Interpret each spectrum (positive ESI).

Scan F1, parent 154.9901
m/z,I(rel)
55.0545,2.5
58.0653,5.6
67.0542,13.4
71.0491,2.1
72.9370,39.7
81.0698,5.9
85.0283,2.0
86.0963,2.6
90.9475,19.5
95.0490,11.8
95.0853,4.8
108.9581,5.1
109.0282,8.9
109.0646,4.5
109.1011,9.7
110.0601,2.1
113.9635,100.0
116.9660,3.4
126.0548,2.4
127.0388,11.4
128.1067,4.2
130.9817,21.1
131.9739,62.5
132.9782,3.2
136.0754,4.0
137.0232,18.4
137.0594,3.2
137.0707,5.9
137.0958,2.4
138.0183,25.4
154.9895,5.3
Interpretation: Probably not a sample metabolite as such: iron adduct ion, FeC4H7N2O+. Observed at 0.5 min.

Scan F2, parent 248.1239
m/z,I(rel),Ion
67.0545,18.7,C5H7+
69.0700,10.9,C5H9+
81.0699,31.9,C6H9+
83.0489,11.9,C5H7O+
85.0282,22.4,C4H5O2+
95.0852,38.2,C7H11+
105.0697,11.8,C8H9+
106.0860,13.1,C4H12NO2+
107.0101,22.0,C4H4NaO2+
107.0854,28.4,C8H11+
109.1009,35.0,C8H13+
119.0851,21.3,C9H11+
121.1012,27.3,C9H13+
124.0730,49.3,C5H11NNaO+
124.0867,57.0,
130.0859,30.6,C6H12NO2+
131.0894,11.3,
133.1010,25.7,C10H13+
135.1162,13.0,C10H15+
136.0618,53.8,
139.0388,11.8,C7H7O3+
145.1012,11.5,C11H13+
149.1320,12.7,C11H17+ (CH2NNaO3 lost)
171.0401,28.5,
175.0748,21.8,C11H11O2+ (CH8NNaO lost)
177.0904,28.0,C11H13O2+ (CH6NNaO lost)
177.1032,12.7,
189.1023,44.8,
203.0697,41.3,
205.0853,66.4,
208.0942,100.0,C9H15NNaO3+ (C3H4 lost)
221.0798,93.2,
224.9270,67.5,
229.1221,11.7,
231.0646,49.8,
231.1134,11.3,
Interpretation: Best ion formula, uncertain: C12H19NNaO3+. Another ion of the same compound would help confirm this. Observed at 0.5 min.

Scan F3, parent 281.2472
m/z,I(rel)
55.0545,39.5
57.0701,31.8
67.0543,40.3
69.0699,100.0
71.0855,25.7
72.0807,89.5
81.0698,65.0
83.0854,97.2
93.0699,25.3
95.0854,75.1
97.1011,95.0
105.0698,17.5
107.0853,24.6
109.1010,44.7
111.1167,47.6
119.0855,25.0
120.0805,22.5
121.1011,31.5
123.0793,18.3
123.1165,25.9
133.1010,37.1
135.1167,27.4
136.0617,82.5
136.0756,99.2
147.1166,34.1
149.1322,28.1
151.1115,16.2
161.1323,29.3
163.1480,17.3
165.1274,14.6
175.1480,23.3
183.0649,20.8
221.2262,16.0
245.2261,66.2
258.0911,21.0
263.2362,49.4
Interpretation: Losses from the precursor: H2O to 263.2362, 2 H2O to 245.2261, C2H4O2 to 221.2262. Low-mass fragments fit 165.1274 C11H17O+, 163.1480 C12H19+, 151.1115 C10H15O+, 149.1322 C11H17+, 135.1167 C10H15+, 123.1165 C9H15+, 121.1011 C9H13+, 111.1167 C8H15+, 109.1010 C8H13+, 107.0853 C8H11+, 97.1011 C7H13+, 95.0854 C7H11+, 93.0699 C7H9+, 83.0854 C6H11+, 81.0698 C6H9+, 72.0807 C4H10N+, 71.0855 C5H11+, 69.0699 C5H9+, 67.0543 C5H7+, 57.0701 C4H9+, 55.0545 C4H7+. Observed at 0.5 min.

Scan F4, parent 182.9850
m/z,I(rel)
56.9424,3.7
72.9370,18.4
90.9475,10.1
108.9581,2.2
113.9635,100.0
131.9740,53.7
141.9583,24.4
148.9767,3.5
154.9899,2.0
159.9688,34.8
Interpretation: Likely inorganic or metal-containing ion. Observed at 0.2 min.

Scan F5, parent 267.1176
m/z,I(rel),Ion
57.0701,2.7,
69.0698,2.1,
81.0697,3.1,
95.0853,3.9,
109.1010,2.2,
113.9635,3.1,
120.0806,13.0,
136.0616,45.3,C5H6N5+
203.0795,3.4,
205.0805,100.0,C6H10N6NaO+ (C2H6O2 lost)
206.0839,5.0,
216.8907,2.3,
225.0482,7.9,
237.1065,5.4,C7H14N6NaO2+ (CH2O lost)
244.8851,3.6,
245.0465,2.1,
Interpretation: Ion C8H16N6NaO3+, likely [M+Na]+ of C8H16N6O3; structure open. This scan alone may not settle the call. Observed at 0.5 min.
Chance of each structure for C8H16N6O3 [M+Na]+: COCN(COC)c1nc(N)nc(NCO)n1 0.34; COCNc1nc(NCO)nc(NCOC)n1 0.07; COCNc1nc(N)nc(N(CO)COC)n1 0.04; something else 0.55

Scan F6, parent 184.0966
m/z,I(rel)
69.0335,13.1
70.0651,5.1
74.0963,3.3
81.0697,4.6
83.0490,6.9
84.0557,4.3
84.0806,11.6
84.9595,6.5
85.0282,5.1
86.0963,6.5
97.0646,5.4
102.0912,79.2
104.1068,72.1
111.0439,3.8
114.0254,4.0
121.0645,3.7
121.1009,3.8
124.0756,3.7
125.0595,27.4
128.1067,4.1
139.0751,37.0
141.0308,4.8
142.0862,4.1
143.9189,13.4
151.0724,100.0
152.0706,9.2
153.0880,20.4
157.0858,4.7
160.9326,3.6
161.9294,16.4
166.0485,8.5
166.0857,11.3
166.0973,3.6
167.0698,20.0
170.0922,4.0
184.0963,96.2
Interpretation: Best ion formula, uncertain: C9H14NO3+. Observed at 0.3 min.

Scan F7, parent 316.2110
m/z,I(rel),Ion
57.0701,3.0,
67.0544,1.8,
69.0698,2.9,
81.0696,3.9,C6H9+
84.0807,3.4,C5H10N+
85.0646,5.5,C5H9O+
95.0853,2.1,
99.0440,2.9,
102.0912,13.3,C5H12NO+
115.0387,4.4,C5H7O3+
116.0705,2.1,
123.1170,6.2,C9H15+
128.1064,1.8,
136.0616,2.3,
144.0650,2.2,
159.0650,13.8,C7H11O4+
176.0915,18.9,C7H14NO4+
184.1696,2.3,
216.1227,77.0,C10H18NO4+
217.1265,5.2,
316.2111,100.0,precursor
Interpretation: Tentatively COC(=O)CCC(=O)OCCN1C(C)(C)CC(O)CC1(C)C (C16H29NO5, [M+H]+). Observed at 0.5 min.
Chance of each structure for C16H29NO5 [M+H]+: COC(=O)CCC(=O)OCCN1C(C)(C)CC(O)CC1(C)C 0.65; C=C(CC(=O)OC)OOCCN1C(C)(C)CC(O)CC1(C)C 0.06; COC(=O)CCC(=O)OCCN1C(C)(C)CCC(O)C1(C)C 0.03; something else 0.26

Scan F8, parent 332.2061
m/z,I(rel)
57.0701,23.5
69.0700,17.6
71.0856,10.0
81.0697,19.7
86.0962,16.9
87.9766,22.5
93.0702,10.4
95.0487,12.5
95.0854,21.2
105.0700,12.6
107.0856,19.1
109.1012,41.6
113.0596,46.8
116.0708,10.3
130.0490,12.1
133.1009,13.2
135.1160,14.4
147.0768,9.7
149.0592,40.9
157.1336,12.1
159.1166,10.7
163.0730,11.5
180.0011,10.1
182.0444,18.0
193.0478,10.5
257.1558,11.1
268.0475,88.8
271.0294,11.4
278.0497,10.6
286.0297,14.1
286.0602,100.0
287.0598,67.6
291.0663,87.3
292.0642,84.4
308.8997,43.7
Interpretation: Best ion formula, uncertain: C16H30NO6+. This scan alone may not settle the call. Much of the strong signal is not assigned to this ion. Observed at 0.5 min.

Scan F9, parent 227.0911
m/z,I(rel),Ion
70.0658,6.3,
84.0443,3.7,
86.0964,2.1,
116.0704,5.7,
139.0751,2.0,
151.0725,11.7,
163.1115,3.0,
163.9401,4.1,
165.0880,7.7,
167.0700,100.0,C9H11O3+ (C2H4O2 lost)
168.0741,3.7,
181.0970,4.5,
181.9507,3.4,
183.0646,3.3,
190.0976,3.3,
195.0984,2.2,
196.0598,2.3,
209.0912,6.7,
209.1158,4.6,
227.0899,27.7,precursor
Interpretation: Best ion formula, uncertain: C11H15O5+. Observed at 0.5 min.

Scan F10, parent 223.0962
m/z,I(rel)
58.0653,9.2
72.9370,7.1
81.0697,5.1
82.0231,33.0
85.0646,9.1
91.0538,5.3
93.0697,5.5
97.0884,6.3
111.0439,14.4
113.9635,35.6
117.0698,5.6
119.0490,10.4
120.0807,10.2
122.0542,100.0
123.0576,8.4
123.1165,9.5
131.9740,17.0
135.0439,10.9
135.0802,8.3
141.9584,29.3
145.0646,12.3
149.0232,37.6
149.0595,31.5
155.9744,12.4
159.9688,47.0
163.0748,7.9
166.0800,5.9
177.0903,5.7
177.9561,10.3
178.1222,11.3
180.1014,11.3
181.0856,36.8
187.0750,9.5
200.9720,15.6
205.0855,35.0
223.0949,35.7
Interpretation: Losses from the precursor: H2O to 205.0855, C2H2O to 181.0856. Low-mass fragments fit 135.0802 C9H11O+, 120.0807 C8H10N+, 117.0698 C9H9+, 111.0439 C6H7O2+, 93.0697 C7H9+, 91.0538 C7H7+, 85.0646 C5H9O+, 81.0697 C6H9+, 58.0653 C3H8N+. Observed at 0.5 min.

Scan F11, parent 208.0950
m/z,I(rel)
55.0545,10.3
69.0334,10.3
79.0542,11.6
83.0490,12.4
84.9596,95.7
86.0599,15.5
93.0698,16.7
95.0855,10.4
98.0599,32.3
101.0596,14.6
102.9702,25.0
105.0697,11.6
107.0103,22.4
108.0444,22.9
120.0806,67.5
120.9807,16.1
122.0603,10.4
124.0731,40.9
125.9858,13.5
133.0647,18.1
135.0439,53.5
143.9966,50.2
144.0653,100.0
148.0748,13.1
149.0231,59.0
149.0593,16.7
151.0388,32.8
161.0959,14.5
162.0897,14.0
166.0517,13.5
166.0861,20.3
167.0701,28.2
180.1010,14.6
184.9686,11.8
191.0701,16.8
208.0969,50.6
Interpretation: Losses from the precursor: CO to 180.1010, CH2O2 to 162.0897, C2H4O2 to 148.0748. Low-mass fragments fit 144.0653 C6H10NO3+, 120.0806 C8H10N+, 108.0444 C6H6NO+, 105.0697 C8H9+, 101.0596 C5H9O2+, 98.0599 C5H8NO+, 95.0855 C7H11+, 93.0698 C7H9+, 86.0599 C4H8NO+, 83.0490 C5H7O+, 79.0542 C6H7+, 69.0334 C4H5O+, 55.0545 C4H7+. Commonly read as 120.0806 (phenylalanine immonium), though other structures fit. Observed at 0.4 min.

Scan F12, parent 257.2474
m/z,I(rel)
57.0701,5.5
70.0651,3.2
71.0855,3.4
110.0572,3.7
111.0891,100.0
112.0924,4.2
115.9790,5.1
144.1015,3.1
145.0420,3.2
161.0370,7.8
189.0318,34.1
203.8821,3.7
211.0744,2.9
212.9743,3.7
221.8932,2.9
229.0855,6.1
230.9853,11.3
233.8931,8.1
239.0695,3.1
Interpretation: Best ion formula, uncertain: C16H33O2+. Much of the strong signal is not assigned to this ion. Observed at 0.2 min.

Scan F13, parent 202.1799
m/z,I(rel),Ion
57.0700,0.7,
62.0602,11.9,C2H8NO+
85.0646,1.8,C5H9O+
102.0912,32.6,C5H12NO+
103.0945,0.7,
123.1165,1.6,C9H15+ (C2H9NO2 lost)
146.1173,1.5,C7H16NO2+ (C4H8 lost)
202.1797,100.0,precursor
Interpretation: [M+H]+ of C11H23NO2, probably 4-Hydroxy-1-(2-hydroxyethyl)-2,2,6,6-tetramethylpiperidine, CC1(C)CC(O)CC(C)(C)N1CCO. Observed at 0.3 min.
Chance of each structure for C11H23NO2 [M+H]+: 4-Hydroxy-1-(2-hydroxyethyl)-2,2,6,6-tetramethylpiperidine, CC1(C)CC(O)CC(C)(C)N1CCO 0.78; 1-(2-hydroxyethyl)-2,2,5,6-tetramethylpiperidin-4-ol, CC1C(O)CC(C)(C)N(CCO)C1C 0.04; 1-(2-hydroxyethyl)-2,2,5,5-tetramethylpiperidin-4-ol, CC1(C)CN(CCO)C(C)(C)CC1O 0.04; something else 0.14

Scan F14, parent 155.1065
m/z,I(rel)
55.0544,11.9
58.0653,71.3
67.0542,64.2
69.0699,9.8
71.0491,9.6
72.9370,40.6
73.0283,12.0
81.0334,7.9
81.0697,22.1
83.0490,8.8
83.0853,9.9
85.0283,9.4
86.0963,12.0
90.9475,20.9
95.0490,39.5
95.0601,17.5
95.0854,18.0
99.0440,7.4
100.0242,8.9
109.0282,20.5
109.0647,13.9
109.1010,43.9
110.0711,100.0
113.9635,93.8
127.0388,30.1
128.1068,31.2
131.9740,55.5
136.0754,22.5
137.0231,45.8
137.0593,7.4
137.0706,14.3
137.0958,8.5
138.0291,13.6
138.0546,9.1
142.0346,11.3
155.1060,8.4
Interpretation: Losses from the precursor: CH2O2 to 109.1010, C2H6O to 109.0647, C2H4O2 to 95.0854. Low-mass fragments fit 137.0958 C9H13O+, 110.0711 C5H8N3+, 109.1010 C8H13+, 109.0647 C7H9O+, 99.0440 C5H7O2+, 95.0854 C7H11+, 95.0601 C5H7N2+, 95.0490 C6H7O+, 86.0963 C5H12N+, 85.0283 C4H5O2+, 83.0853 C6H11+, 83.0490 C5H7O+, 81.0697 C6H9+, 81.0334 C5H5O+, 73.0283 C3H5O2+, 71.0491 C4H7O+, 69.0699 C5H9+, 67.0542 C5H7+, 55.0544 C4H7+. Commonly read as 110.0711 (histidine immonium), though other structures fit. Observed at 0.3 min.

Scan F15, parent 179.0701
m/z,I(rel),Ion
55.0181,4.9,C3H3O+
56.9650,5.2,
57.0337,8.9,C3H5O+
57.0701,7.5,
58.0653,7.6,
69.0335,7.1,C4H5O+
79.0541,7.0,C6H7+
81.0698,7.4,C6H9+ (C4H2O3 lost)
85.0283,7.1,C4H5O2+ (C6H6O lost)
91.0541,10.9,C7H7+ (C3H4O3 lost)
95.0490,46.8,C6H7O+ (C4H4O2 lost)
95.0854,4.6,C7H11+ (C3O3 lost)
105.0698,36.5,C8H9+ (C2H2O3 lost)
107.0490,11.6,C7H7O+ (C3H4O2 lost)
108.0556,6.7,
109.0282,4.8,C6H5O2+ (C4H6O lost)
109.0647,4.8,C7H9O+ (C3H2O2 lost)
111.0440,5.8,C6H7O2+ (C4H4O lost)
115.0541,4.4,C9H7+ (CH2O2 + H2O lost)
119.0490,28.3,C8H7O+ (C2H4O2 lost)
119.0908,4.5,
120.0444,12.9,
121.0645,3.8,C8H9O+ (C2H2O2 lost)
123.0074,6.8,
123.0440,5.1,C7H7O2+ (C3H4O lost)
133.0646,43.4,C9H9O+ (CH2O2 lost)
133.1010,5.6,
135.0439,23.0,C8H7O2+ (C2H4O lost)
137.0595,16.5,C8H9O2+ (C2H2O lost)
149.0595,5.6,C9H9O2+ (CH2O lost)
150.0911,3.9,
151.0751,12.0,C9H11O2+ (CO lost)
157.0568,5.4,
161.0594,59.3,C10H9O2+ (H2O lost)
162.0630,3.8,
179.0698,100.0,precursor
Interpretation: Ion C10H11O3+, likely [M+H]+ of C10H10O3; structure open. Observed at 0.2 min.

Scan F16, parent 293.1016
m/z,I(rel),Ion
58.0653,4.0,
69.0335,4.2,C4H5O+
81.0698,6.7,C6H9+
82.9448,3.0,
84.0807,4.5,
85.0284,6.4,C4H5O2+
102.0912,12.4,
123.1165,12.5,
136.0616,10.1,
143.0939,4.6,
145.0492,5.2,C6H9O4+
149.9612,3.0,
171.1254,3.6,
173.9606,7.3,
184.1694,3.4,
186.9577,4.1,
193.1383,15.0,
197.9608,3.0,
199.9763,2.9,
201.0906,7.6,C13H13O2+ (C2H4O4 lost)
202.1072,15.8,
203.1071,3.8,
209.0322,5.6,
211.0747,4.0,
213.0904,5.1,C14H13O2+ (CH4O4 lost)
215.9713,3.3,
229.0857,22.7,C14H13O3+ (CH2O2 + H2O lost)
231.1011,4.5,C14H15O3+ (CH2O3 lost)
232.9638,3.1,
233.9819,4.6,
239.0698,5.8,C15H11O3+ (3 H2O lost)
257.0804,100.0,C15H13O4+ (2 H2O lost)
258.0835,7.5,
275.0910,36.5,C15H15O5+ (H2O lost)
275.9916,5.1,
276.0945,3.0,
Interpretation: [M+H]+ of C15H16O6, probably Altenuene, COc1cc(O)c2c(c1)C1=CC(O)C(O)CC1(C)OC2=O. Observed at 0.3 min.
Chance of each structure for C15H16O6 [M+H]+: Altenuene, COc1cc(O)c2c(c1)C1=CC(O)C(O)CC1(C)OC2=O 0.75; something else 0.25

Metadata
Organism or sample type: Alternaria
Acquired on: Q Exactive
Preparation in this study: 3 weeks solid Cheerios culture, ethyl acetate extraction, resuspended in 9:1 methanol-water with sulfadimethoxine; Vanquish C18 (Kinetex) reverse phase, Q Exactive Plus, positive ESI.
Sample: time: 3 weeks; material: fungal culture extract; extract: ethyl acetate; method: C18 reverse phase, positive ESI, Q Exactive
Study: Chemical and Genetic Fungal Diversity
